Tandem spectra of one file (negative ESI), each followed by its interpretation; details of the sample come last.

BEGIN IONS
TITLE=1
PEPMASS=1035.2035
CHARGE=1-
430.8917 2
473.1991 100 C29H29O6-
474.1750 62
516.2214 2
947.8285 4
991.8210 10
992.4867 2
END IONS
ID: Ion formula probably C48H43O26-. This scan alone may not settle the call. Estimated probability 0.80. Eluted at 3006 s. CE 35.

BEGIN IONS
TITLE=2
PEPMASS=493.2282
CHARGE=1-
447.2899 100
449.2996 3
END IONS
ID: Ion formula probably C22H37O12-. This scan alone may not settle the call. Much of the strong signal is not assigned to this ion. Eluted at 3075 s. CE 35.

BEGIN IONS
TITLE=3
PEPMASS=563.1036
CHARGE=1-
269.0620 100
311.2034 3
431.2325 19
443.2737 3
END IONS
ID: Formula candidates: C25H23O15- (52% of fragment height). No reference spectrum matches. Eluted at 2999 s. CE 35.

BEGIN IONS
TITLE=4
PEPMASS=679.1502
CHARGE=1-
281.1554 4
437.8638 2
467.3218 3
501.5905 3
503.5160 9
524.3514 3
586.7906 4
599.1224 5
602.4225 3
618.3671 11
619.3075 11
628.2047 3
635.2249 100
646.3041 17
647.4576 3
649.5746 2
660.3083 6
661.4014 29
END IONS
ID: Ion formula probably C30H31O18-. Much of the strong signal is not assigned to this ion. Eluted at 3088 s. CE 35.

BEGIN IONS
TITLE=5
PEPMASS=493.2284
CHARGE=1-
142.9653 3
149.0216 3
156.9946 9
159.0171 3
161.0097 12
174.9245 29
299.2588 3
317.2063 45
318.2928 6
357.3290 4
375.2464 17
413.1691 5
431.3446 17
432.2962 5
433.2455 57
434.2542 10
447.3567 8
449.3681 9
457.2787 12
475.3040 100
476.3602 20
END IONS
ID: Ion formula C22H37O12-; adduct and structure open. This scan alone may not settle the call. Much of the strong signal is not assigned to this ion. Eluted at 3033 s. CE 35.

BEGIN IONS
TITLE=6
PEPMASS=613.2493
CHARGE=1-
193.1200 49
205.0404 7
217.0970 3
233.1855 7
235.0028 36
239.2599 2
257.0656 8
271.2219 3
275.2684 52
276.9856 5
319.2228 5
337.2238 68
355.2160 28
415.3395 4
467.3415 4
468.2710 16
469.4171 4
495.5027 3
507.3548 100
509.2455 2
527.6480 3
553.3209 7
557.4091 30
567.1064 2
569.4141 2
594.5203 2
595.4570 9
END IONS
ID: Ion formula probably C29H32F3N8O4-. This scan alone may not settle the call. Eluted at 3051 s. CE 35.

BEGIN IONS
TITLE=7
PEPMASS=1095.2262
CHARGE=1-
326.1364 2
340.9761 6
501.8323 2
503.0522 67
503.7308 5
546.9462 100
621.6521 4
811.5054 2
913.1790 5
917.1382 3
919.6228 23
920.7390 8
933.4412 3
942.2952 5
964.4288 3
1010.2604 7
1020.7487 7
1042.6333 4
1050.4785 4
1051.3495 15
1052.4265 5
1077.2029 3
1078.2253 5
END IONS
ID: Ion formula probably C50H47O28-. Much of the strong signal is not assigned to this ion. Eluted at 3064 s. CE 35.

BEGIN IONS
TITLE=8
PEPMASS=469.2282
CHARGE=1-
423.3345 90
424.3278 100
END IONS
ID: Ion formula probably C20H37O12-. Another ion of the same compound would help confirm this. Much of the strong signal is not assigned to this ion. Eluted at 3100 s. CE 35.

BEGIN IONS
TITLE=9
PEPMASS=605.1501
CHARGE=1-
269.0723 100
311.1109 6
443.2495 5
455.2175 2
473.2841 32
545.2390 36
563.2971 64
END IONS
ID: Ion formula probably C28H29O15-. Much of the strong signal is not assigned to this ion. Eluted at 2973 s. CE 35.

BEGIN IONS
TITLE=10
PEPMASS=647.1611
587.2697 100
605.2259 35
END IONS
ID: Ion formula C30H31O16-; adduct and structure open. This scan alone may not settle the call. Much of the strong signal is not assigned to this ion. Eluted at 2960 s. CE 35.

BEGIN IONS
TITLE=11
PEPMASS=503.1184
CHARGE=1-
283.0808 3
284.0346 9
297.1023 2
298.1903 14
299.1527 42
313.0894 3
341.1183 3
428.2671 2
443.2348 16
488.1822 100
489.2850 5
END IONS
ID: Ion formula C24H23O12-; adduct and structure open. This scan alone may not settle the call. Much of the strong signal is not assigned to this ion. Eluted at 3084 s. CE 35.

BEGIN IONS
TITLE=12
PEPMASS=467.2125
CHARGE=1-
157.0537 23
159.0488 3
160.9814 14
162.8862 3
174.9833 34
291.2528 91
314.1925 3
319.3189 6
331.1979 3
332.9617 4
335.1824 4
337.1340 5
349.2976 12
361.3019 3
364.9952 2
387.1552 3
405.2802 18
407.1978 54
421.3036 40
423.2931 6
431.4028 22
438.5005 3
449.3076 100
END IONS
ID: Ion formula probably C20H35O12-. This scan alone may not settle the call. Much of the strong signal is not assigned to this ion. Eluted at 2981 s. CE 35.

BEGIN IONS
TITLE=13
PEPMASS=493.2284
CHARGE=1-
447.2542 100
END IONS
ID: Ion formula probably C22H37O12-. This scan alone may not settle the call. Much of the strong signal is not assigned to this ion. Eluted at 3080 s. CE 35.

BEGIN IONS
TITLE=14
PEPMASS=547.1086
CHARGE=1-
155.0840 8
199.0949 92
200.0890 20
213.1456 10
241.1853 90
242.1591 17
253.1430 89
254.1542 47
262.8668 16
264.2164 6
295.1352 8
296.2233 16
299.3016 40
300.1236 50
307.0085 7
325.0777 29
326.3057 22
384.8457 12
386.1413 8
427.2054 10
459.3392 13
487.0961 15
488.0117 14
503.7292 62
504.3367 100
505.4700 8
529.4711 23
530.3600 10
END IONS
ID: Ion formula C25H23O14-; adduct and structure open. This scan alone may not settle the call. Much of the strong signal is not assigned to this ion. Eluted at 3061 s. CE 35.

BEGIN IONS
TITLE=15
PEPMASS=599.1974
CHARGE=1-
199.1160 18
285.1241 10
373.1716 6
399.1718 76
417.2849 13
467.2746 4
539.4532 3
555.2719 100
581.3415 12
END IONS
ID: Ion formula probably C27H35O15-. This scan alone may not settle the call. Much of the strong signal is not assigned to this ion. Eluted at 3072 s. CE 35.

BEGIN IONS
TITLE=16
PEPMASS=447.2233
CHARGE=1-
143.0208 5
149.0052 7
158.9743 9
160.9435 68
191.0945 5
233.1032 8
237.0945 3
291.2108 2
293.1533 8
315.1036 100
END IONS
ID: Ion formula probably C21H35O10-. Another ion of the same compound would help confirm this. Much of the strong signal is not assigned to this ion. Eluted at 3083 s. CE 35.

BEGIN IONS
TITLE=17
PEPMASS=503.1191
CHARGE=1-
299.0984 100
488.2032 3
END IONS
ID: Ion formula probably C24H23O12-. Eluted at 3062 s. CE 35.

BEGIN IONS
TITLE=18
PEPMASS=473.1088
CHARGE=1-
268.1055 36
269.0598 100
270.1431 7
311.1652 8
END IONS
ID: Ion formula C23H21O11-; adduct and structure open. This scan alone may not settle the call. Much of the strong signal is not assigned to this ion. Eluted at 3003 s. CE 35.

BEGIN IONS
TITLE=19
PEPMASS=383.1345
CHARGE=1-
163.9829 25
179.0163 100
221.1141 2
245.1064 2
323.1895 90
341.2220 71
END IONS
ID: Ion formula probably C18H23O9-. This scan alone may not settle the call. Much of the strong signal is not assigned to this ion. Eluted at 2950 s. CE 35.

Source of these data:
Listed for the study as a whole: Petroselinum crispum, blank sample
MS platform: LTQ-FT (Thermo Fisher Scientific)
This injection: treatment: cultivation shelf grown; tissue: shoot; cultivar: Paramount; organism: Petroselinum crispum
Dataset: LC-MS analysis of parsley
Repository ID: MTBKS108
